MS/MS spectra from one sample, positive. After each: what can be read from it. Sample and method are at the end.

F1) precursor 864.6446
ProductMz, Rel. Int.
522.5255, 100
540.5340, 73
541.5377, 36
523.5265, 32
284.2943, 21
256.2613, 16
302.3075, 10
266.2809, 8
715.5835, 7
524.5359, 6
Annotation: Tentatively the lipid Hex2Cer 34:0;O2 (C46H89NO13, [M+H]+). Estimated probability 0.63. RT = 10.2 min.
Fragment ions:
- m/z 256.2613 C16H34NO+
- m/z 284.2943 C18H38NO+
- m/z 522.5255 C34H68NO2+
- m/z 524.5359 C34H70NO2+
- m/z 540.5340 C34H70NO3+
- m/z 715.5835 C45H79O6+

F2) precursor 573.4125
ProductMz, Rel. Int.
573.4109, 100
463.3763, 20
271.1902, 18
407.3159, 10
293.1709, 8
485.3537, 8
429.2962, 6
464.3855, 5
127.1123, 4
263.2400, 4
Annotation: Ion formula probably C33H58NaO6+. RT = 10.9 min.
Fragment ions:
- m/z 127.1123 C8H15O+
- m/z 271.1902 C15H27O4+
- m/z 293.1709 C15H26NaO4+
- m/z 407.3159 C25H43O4+
- m/z 429.2962 C25H42NaO4+
- m/z 464.3855 C29H52O4+•
- m/z 573.4109 C33H58NaO6+ (precursor)

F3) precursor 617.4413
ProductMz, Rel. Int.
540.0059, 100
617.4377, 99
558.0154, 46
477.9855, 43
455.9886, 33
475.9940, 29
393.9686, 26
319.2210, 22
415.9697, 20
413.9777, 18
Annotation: Ion formula probably C35H62NaO7+. Some main peaks are unassigned, so the spectrum may be mixed. RT = 10.4 min

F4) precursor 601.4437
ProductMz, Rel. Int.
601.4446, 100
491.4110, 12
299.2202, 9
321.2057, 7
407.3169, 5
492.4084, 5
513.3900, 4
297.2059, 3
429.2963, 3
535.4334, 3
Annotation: Ion formula probably C35H62NaO6+. RT = 11.3 min.
Fragment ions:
- m/z 297.2059 C17H29O4+
- m/z 321.2057 C19H29O4+
- m/z 407.3169 C25H43O4+
- m/z 429.2963 C25H42NaO4+
- m/z 491.4110 C31H55O4+
- m/z 601.4446 C35H62NaO6+ (precursor)

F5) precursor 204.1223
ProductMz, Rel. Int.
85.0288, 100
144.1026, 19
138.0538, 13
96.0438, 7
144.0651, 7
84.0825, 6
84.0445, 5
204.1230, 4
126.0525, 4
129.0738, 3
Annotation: Formula candidates: C9H18NO4+ 0.55. If C9H18NO4+: assigned ions: 144.0651 C6H10NO3+, 138.0538 C7H8NO2+, 96.0438 C5H6NO+, 85.0288 C4H5O2+, 84.0445 C4H6NO+. RT = 0.3 min

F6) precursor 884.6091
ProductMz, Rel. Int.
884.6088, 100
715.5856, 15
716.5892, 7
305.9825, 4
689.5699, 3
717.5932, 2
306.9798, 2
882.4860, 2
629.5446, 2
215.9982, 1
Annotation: Tentatively the lipid Hex2Cer 34:1;O2 (C46H87NO13, [M+Na]+). This ion alone may not settle the call. Estimated probability 0.67. RT = 10.0 min.
Fragment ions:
- m/z 215.9982 C3H6NO10+
- m/z 884.6088 C46H87NNaO13+ (precursor)

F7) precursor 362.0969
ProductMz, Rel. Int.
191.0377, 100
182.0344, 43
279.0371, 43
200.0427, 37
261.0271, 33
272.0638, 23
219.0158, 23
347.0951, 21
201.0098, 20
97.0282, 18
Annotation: Mass differences fit C6H10O5 to 200.0427, C6H12O6 to 182.0344. RT = 0.3 min

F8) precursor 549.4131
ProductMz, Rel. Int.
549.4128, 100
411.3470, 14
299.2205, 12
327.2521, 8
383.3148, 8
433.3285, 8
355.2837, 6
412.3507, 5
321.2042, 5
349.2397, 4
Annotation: Ion formula probably C31H58NaO6+. RT = 11.2 min.
Fragment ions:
- m/z 299.2205 C17H31O4+
- m/z 321.2042 C17H30NaO4+
- m/z 327.2521 C19H35O4+
- m/z 355.2837 C21H39O4+
- m/z 383.3148 C23H43O4+
- m/z 411.3470 C25H47O4+
- m/z 433.3285 C25H46NaO4+
- m/z 549.4128 C31H58NaO6+ (precursor)

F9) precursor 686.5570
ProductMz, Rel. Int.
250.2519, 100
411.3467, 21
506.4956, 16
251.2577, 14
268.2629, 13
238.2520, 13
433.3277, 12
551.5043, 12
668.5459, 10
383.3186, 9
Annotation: Tentatively the lipid HexCer 33:1;O2 (C39H75NO8, [M+H]+). Estimated probability 0.53. RT = 10.1 min.
Fragment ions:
- m/z 238.2520 C16H32N+
- m/z 250.2519 C17H32N+
- m/z 268.2629 C17H34NO+
- m/z 411.3467 C25H47O4+
- m/z 668.5459 C39H74NO7+ loss of H2O

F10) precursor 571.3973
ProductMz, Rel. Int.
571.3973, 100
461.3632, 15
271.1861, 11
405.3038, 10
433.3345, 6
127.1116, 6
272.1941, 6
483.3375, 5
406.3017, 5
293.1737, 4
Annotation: Ion formula probably C33H56NaO6+. RT = 10.6 min.
Fragment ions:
- m/z 127.1116 C8H15O+
- m/z 271.1861 C13H28NaO4+
- m/z 293.1737 C17H25O4+
- m/z 461.3632 C29H49O4+
- m/z 571.3973 C33H56NaO6+ (precursor)

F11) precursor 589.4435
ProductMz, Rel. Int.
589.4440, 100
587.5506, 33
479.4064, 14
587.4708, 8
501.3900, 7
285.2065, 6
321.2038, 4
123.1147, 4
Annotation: Ion formula probably C34H62NaO6+. RT = 11.5 min

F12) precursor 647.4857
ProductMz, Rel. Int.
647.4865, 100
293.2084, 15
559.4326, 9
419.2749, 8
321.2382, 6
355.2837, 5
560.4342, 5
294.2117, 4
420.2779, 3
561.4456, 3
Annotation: Ion formula probably C37H68NaO7+. RT = 11.1 min.
Fragment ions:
- m/z 321.2382 C18H34NaO3+
- m/z 355.2837 C21H39O4+
- m/z 419.2749 C23H40NaO5+
- m/z 561.4456 C33H62NaO5+ loss of C4H6O2
- m/z 647.4865 C37H68NaO7+ (precursor)

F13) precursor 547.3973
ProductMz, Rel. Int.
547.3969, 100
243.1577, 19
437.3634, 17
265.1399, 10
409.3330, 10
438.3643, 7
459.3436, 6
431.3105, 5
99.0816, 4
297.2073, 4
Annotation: Ion formula probably C31H56NaO6+. RT = 10.9 min.
Fragment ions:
- m/z 243.1577 C13H23O4+
- m/z 265.1399 C13H22NaO4+
- m/z 431.3105 C25H44NaO4+
- m/z 437.3634 C27H49O4+
- m/z 547.3969 C31H56NaO6+ (precursor)

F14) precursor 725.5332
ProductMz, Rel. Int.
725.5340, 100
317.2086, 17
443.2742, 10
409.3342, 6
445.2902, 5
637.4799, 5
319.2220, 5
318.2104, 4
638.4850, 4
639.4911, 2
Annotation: Likely formula C43H74O7 ([M+Na]+, ion C43H74NaO7+). Likely class: Glycerolipids. Estimated probability 0.72. RT = 11.5 min.
Fragment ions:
- m/z 319.2220 C18H32NaO3+
- m/z 443.2742 C25H40NaO5+
- m/z 445.2902 C25H42NaO5+
- m/z 639.4911 C39H68NaO5+ loss of C4H6O2
- m/z 725.5340 C43H74NaO7+ (precursor)

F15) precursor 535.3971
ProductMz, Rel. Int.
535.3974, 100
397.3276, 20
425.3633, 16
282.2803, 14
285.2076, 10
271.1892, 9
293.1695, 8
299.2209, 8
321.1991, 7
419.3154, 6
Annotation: Ion formula probably C30H56NaO6+. Estimated probability 0.52. RT = 11.0 min.
Fragment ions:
- m/z 271.1892 C15H27O4+
- m/z 293.1695 C15H26NaO4+
- m/z 299.2209 C17H31O4+
- m/z 425.3633 C26H49O4+
- m/z 535.3974 C30H56NaO6+ (precursor)

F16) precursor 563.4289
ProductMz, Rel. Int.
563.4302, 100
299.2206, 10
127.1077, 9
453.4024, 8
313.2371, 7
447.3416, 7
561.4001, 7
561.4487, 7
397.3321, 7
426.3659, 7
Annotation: Ion formula probably C32H60NaO6+. RT = 11.4 min

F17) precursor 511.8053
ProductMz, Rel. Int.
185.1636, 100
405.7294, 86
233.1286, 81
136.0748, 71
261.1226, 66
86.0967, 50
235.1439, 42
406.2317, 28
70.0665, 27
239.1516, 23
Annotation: Fragments with one fitting formula: 86.0967 C5H12N+. Often a marker: 86.0967 (leucine or isoleucine immonium); isomers are possible. RT = 4.2 min

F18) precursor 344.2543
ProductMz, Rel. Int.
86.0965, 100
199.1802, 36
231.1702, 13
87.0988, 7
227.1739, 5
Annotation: [M+H]+ of C17H33N3O4; a weak lead is Leu-Ile-Val, CCC(C)C(NC(=O)C(N)CC(C)C)C(=O)NC(C(=O)O)C(C)C or something close to it. Estimated probability 0.52. RT = 3.4 min.
Structure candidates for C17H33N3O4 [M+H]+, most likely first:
- Ile-Ile-Val, CCC(C)C(N)C(=O)NC(C(=O)NC(C(=O)O)C(C)C)C(C)CC 18%
- Leu-Ile-Val, CCC(C)C(NC(=O)C(N)CC(C)C)C(=O)NC(C(=O)O)C(C)C 7%
- Ile-Leu-Val, CCC(C)C(N)C(=O)NC(CC(C)C)C(=O)NC(C(=O)O)C(C)C 7%
- Leu-Leu-Val, CC(C)CC(N)C(=O)NC(CC(C)C)C(=O)NC(C(=O)O)C(C)C 5%
- not listed 63%
Fragment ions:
- m/z 86.0965 C5H12N+
- m/z 199.1802 C11H23N2O+
- m/z 227.1739 C12H23N2O2+
- m/z 231.1702 C11H23N2O3+

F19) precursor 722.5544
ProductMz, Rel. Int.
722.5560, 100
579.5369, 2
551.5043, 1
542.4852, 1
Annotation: Tentatively the lipid HexCer 34:1;O2 (C40H77NO8, [M+Na]+). This ion alone may not settle the call. Estimated probability 0.58. RT = 10.4 min

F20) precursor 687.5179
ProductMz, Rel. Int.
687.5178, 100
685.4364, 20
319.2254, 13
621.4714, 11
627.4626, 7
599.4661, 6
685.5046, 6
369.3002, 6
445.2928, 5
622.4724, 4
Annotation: Ion formula probably C40H72NaO7+. Estimated probability 0.71. RT = 11.4 min.
Fragment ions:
- m/z 369.3002 C22H41O4+
- m/z 445.2928 C25H42NaO5+
- m/z 687.5178 C40H72NaO7+ (precursor)

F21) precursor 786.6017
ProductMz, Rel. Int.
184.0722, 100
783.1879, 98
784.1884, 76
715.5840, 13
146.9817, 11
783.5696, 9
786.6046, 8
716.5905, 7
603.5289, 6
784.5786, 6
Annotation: The ion is C44H85NO8P+. Some main peaks are unassigned, so the spectrum may be mixed. RT = 10.5 min

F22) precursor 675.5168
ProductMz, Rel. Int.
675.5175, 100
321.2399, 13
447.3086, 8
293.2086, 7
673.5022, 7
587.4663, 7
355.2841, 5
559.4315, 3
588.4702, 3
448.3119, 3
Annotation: Ion formula probably C39H72NaO7+. RT = 11.5 min.
Fragment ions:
- m/z 355.2841 C21H39O4+
- m/z 447.3086 C25H44NaO5+
- m/z 559.4315 C33H60NaO5+
- m/z 675.5175 C39H72NaO7+ (precursor)

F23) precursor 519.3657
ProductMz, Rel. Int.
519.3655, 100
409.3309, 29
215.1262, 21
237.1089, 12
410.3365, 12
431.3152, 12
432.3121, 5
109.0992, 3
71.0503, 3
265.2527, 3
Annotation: Ion formula probably C29H52NaO6+. RT = 10.5 min.
Fragment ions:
- m/z 215.1262 C11H19O4+
- m/z 237.1089 C11H18NaO4+
- m/z 265.2527 C18H33O+
- m/z 409.3309 C25H45O4+
- m/z 431.3152 C27H43O4+ loss of C2H9NaO2
- m/z 519.3655 C29H52NaO6+ (precursor)

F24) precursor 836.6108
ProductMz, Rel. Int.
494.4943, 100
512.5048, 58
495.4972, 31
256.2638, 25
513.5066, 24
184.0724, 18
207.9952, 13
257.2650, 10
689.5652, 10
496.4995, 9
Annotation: Likely the lipid Hex2Cer 32:0;O2 (C44H85NO13, [M+H]+). Estimated probability 0.72. RT = 9.7 min.
Fragment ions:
- m/z 184.0724 C9H12O4+•
- m/z 256.2638 C16H34NO+
- m/z 494.4943 C32H64NO2+
- m/z 512.5048 C32H66NO3+
- m/z 689.5652 C43H77O6+

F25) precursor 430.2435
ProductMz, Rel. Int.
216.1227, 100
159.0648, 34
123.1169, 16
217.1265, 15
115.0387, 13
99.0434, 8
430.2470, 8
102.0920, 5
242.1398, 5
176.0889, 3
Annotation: Likely COC(=O)CCC(=O)OCCN1C(C)(C)CC(OC(=O)CCC(=O)OC)CC1(C)C (C21H35NO8, [M+H]+). Likely class: Carboxylic acids and derivatives. Estimated probability 0.78. RT = 3.9 min.
Structure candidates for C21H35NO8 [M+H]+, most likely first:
- COC(=O)CCC(=O)OCCN1C(C)(C)CC(OC(=O)CCC(=O)OC)CC1(C)C 78%
- not listed 22%
Fragment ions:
- m/z 99.0434 C5H7O2+
- m/z 102.0920 C5H12NO+
- m/z 115.0387 C5H7O3+ from *C(=O)CCC(=O)OC
- m/z 123.1169 C9H15+
- m/z 159.0648 C7H11O4+ from *CCOC(=O)CCC(=O)OC
- m/z 216.1227 C10H18NO4+
- m/z 430.2470 C21H36NO8+ (precursor)

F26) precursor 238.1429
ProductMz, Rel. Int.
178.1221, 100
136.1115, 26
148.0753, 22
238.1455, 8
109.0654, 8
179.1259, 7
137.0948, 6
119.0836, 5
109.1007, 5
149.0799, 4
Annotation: Likely formula C13H19NO3 ([M+H]+, ion C13H20NO3+). Estimated probability 0.86. RT = 5.4 min.
Fragment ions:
- m/z 109.0654 C7H9O+
- m/z 109.1007 C8H13+
- m/z 136.1115 C9H14N+
- m/z 137.0948 C9H13O+
- m/z 148.0753 C9H10NO+ loss of C4H10O2
- m/z 178.1221 C11H16NO+ loss of C2H4O2
- m/z 238.1455 C13H20NO3+ (precursor)

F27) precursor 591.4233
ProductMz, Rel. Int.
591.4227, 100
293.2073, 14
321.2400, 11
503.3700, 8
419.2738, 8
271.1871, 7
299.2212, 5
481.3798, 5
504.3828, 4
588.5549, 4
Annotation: Likely formula C33H60O7 ([M+Na]+, ion C33H60NaO7+). Estimated probability 0.73. RT = 10.3 min.
Fragment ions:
- m/z 271.1871 C13H28NaO4+
- m/z 293.2073 C16H30NaO3+
- m/z 299.2212 C17H31O4+
- m/z 419.2738 C23H40NaO5+

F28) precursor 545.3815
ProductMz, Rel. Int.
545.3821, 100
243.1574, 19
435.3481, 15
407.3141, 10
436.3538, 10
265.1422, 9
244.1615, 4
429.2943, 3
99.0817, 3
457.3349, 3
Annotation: Ion formula probably C31H54NaO6+. RT = 10.5 min.
Fragment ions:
- m/z 265.1422 C15H21O4+
- m/z 429.2943 C25H42NaO4+
- m/z 435.3481 C27H47O4+
- m/z 436.3538 C27H48O4+•
- m/z 545.3821 C31H54NaO6+ (precursor)

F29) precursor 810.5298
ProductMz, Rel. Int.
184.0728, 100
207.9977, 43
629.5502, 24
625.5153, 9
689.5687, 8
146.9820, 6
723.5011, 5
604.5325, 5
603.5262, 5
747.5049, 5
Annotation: The ion is C44H77NO10P+. Likely class: Glycerophospholipids. This scan alone may not settle the call. Estimated probability 0.92. RT = 9.2 min.
Fragment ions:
- m/z 184.0728 C5H15NO4P+
- m/z 629.5502 C41H73O4+
- m/z 689.5687 C43H77O6+

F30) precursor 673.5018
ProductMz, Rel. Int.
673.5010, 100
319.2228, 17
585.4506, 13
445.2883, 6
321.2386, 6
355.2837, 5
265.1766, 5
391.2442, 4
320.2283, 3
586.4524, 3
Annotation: Ion formula probably C39H70NaO7+. RT = 11.2 min.
Fragment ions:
- m/z 265.1766 C14H26NaO3+
- m/z 319.2228 C18H32NaO3+
- m/z 321.2386 C18H34NaO3+
- m/z 355.2837 C21H39O4+
- m/z 445.2883 C25H42NaO5+
- m/z 673.5010 C39H70NaO7+ (precursor)

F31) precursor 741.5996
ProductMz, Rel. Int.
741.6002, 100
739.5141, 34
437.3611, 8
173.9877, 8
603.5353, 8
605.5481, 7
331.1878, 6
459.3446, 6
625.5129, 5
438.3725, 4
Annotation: Ion formula probably C45H82NaO6+. RT = 10.8 min

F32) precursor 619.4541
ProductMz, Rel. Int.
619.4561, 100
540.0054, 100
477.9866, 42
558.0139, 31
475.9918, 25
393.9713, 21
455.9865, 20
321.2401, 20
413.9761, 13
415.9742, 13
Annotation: Ion formula probably C35H64NaO7+. Some main peaks are unassigned, so the spectrum may be mixed. RT = 10.6 min

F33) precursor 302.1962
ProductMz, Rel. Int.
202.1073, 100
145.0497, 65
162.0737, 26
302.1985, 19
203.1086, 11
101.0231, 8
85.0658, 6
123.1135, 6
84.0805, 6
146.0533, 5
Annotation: Likely CC1(C)CC(O)CC(C)(C)N1CCOC(=O)CCC(=O)O (C15H27NO5, [M+H]+). Estimated probability 0.72. RT = 0.5 min.
Structure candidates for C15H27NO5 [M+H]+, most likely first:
- CC1(C)CC(O)CC(C)(C)N1CCOC(=O)CCC(=O)O 72%
- not listed 28%
Fragment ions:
- m/z 84.0805 C5H10N+ tetrahydropyridinium (piperidine type)
- m/z 101.0231 C4H5O3+ from *C(=O)CCC(=O)O
- m/z 145.0497 C6H9O4+ from *CCOC(=O)CCC(=O)O
- m/z 202.1073 C9H16NO4+
- m/z 302.1985 C15H28NO5+ (precursor)

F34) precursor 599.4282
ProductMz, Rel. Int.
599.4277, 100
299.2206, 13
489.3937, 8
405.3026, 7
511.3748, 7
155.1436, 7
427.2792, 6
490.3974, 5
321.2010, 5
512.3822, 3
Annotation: Ion formula probably C35H60NaO6+. RT = 11.0 min.
Fragment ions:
- m/z 155.1436 C10H19O+
- m/z 299.2206 C17H31O4+
- m/z 321.2010 C17H30NaO4+
- m/z 427.2792 C25H40NaO4+
- m/z 489.3937 C31H53O4+
- m/z 599.4277 C35H60NaO6+ (precursor)

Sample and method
Source given for the study: food fermentation metagenome
Instrument: maXis
Sample: material: organic high vitamin D cow milk; extract: ethanol; treatment: unfermented milk; method: C18 RP-UHPLC, positive mode, Bruker maXis Impact
Dataset: Qiime2 Metabolomics Plugin - Tutorial - Longitudinal Data
Tags: longitudinal data, yogurt fermentation
